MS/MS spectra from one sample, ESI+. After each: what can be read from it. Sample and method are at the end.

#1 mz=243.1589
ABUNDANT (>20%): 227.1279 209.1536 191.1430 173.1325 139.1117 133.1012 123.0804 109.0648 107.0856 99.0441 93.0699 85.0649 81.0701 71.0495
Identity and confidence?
Likely formula C13H22O4 ([M+H]+, ion C13H23O4+). RT 2.7 min.

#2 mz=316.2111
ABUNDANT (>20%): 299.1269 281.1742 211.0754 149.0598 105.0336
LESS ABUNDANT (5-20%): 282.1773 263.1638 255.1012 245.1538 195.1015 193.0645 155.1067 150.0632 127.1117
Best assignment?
Neutral losses: H2O + NH3 to 281.1742. Likely formula C16H26O5 ([M+NH4]+, ion C16H30NO5+). RT 2.8 min.

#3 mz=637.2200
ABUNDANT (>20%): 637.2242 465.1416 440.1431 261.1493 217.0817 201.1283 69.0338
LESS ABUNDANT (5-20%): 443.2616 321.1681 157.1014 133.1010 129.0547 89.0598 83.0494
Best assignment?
Tentative composition C32H38NaO12+. This scan alone may not settle the call. RT 2.8 min.
Possible structures for C32H38O12 [M+Na]+ (probability): buddlenol C, COc1cc(C(O)C(CO)Oc2c(OC)cc(C3OCC4C(c5cc(OC)c(O)c(OC)c5)OCC34)cc2OC)ccc1O: 12%; other: 88%

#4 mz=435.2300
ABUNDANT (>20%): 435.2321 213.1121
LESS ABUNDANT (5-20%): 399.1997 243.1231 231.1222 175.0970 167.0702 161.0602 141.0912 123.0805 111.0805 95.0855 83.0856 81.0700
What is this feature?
Tentative composition C26H36KO3+. Another ion of the same compound would help confirm this. RT 2.7 min.

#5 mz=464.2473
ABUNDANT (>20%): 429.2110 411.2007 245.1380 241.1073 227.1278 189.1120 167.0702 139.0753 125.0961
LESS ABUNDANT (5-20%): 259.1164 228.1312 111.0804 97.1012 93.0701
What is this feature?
Neutral losses: H2O + NH3 to 429.2110. Tentative composition C21H38NO10+. RT 2.7 min.

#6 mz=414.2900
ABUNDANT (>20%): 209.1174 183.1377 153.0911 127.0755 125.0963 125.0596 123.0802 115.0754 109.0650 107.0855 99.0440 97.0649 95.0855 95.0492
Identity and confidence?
By mass alone: 107.0855 C8H11+, 95.0855 C7H11+. RT 2.7 min.

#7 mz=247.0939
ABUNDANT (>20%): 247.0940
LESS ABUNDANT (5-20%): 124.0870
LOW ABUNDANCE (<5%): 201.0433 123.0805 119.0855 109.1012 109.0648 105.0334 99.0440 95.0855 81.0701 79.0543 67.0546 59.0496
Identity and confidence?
Tentative composition C12H16NaO4+. RT 2.8 min.

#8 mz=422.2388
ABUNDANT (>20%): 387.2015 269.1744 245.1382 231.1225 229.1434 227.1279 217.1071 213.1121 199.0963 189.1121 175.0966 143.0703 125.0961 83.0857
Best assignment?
Neutral losses: H2O + NH3 to 387.2015. Tentative composition C19H36NO9+. RT 2.8 min.

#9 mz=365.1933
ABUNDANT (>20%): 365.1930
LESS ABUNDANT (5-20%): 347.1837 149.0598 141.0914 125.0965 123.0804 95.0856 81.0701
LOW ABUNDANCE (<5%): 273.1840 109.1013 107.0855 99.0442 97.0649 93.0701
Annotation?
Neutral losses: H2O to 347.1837. Main product ions: 149.0598 C9H9O2+, 95.0856 C7H11+. Tentative composition C18H30NaO6+. RT 2.7 min.

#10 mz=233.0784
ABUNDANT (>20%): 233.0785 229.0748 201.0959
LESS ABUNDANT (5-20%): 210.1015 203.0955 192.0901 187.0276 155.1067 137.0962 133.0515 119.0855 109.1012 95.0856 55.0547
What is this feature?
Main product ions: 137.0962 C9H13O+, 109.1012 C8H13+, 95.0856 C7H11+. Likely formula C11H14O4 ([M+Na]+, ion C11H14NaO4+). RT 2.8 min.

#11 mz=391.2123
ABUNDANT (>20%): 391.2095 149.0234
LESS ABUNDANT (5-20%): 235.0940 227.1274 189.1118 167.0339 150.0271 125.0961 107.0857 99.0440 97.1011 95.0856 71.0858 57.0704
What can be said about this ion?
Likely formula C22H30O6 ([M+H]+, ion C22H31O6+). This scan alone may not settle the call. RT 2.7 min.

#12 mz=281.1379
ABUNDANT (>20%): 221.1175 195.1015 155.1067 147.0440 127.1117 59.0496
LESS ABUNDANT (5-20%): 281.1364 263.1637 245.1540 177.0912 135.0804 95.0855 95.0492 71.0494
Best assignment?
Neutral losses: C2H4O2 to 221.1175, C6H10O4 to 135.0804. Fragments: 221.1175 C13H17O3+, 195.1015 C11H15O3+, 155.1067 C9H15O2+, 147.0440 C9H7O2+, 127.1117 C8H15O+, 59.0496 C3H7O+. Likely formula C15H20O5 ([M+H]+, ion C15H21O5+). RT 2.7 min.
Possible structures for C15H20O5 [M+H]+ (probability): Phaseic acid, CC(C=CC1(O)C2(C)COC1(C)CC(=O)C2)=CC(=O)O: 31%; other: 69%

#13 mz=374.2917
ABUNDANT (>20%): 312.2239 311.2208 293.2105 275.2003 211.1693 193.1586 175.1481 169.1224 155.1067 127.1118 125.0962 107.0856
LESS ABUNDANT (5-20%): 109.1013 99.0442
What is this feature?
Tentative composition C20H40NO5+. This scan alone may not settle the call. RT 2.7 min.

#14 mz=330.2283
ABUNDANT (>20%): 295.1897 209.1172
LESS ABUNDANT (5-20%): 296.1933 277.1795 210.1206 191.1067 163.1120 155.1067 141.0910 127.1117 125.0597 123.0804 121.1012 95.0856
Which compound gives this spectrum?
Likely formula C17H28O5 ([M+NH4]+, ion C17H32NO5+). Some main peaks are unassigned, so the spectrum may be mixed. RT 2.8 min.

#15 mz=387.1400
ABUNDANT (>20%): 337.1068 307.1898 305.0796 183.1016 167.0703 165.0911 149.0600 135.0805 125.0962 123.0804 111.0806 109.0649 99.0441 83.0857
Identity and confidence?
Fragment formulas: 337.1068 C20H17O5+, 99.0441 C5H7O2+. Tentative composition C21H23O7+. RT 2.7 min.

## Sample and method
Sample origin: Homo sapiens
Mass spectrometer: Q Exactive
Method: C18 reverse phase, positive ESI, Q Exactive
Extract: ethanol-water (9:1)
Time: day 1
Material: oral cavity swab
Tags: SEED, untargeted metabolomics, fecal
